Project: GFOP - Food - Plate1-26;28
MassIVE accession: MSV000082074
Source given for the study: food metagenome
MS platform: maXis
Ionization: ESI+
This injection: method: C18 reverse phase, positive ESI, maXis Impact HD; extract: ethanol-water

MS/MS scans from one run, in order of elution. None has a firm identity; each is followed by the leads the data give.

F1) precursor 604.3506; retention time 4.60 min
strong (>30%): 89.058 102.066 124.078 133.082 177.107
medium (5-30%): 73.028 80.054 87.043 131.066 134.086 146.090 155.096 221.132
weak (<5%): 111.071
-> Fragments with one fitting formula: 102.066 C3H8N3O+, 73.028 C3H5O2+. No formula scored well. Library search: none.

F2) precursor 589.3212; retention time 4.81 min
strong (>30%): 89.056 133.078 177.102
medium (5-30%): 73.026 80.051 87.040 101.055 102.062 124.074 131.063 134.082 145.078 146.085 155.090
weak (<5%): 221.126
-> Best ion formula, uncertain: C29H49O12+. This ion alone may not settle the call. Some main peaks are unassigned, so the spectrum may be mixed.

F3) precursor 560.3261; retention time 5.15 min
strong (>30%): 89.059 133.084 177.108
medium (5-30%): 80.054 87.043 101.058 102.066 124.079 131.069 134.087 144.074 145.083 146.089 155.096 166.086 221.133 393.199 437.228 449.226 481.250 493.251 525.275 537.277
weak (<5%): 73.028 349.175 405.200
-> Fragments with one fitting formula: 102.066 C3H8N3O+, 89.059 C4H9O2+. Often a marker: 89.059 (polyethylene glycol unit); isomers are possible. No formula scored well. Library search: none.
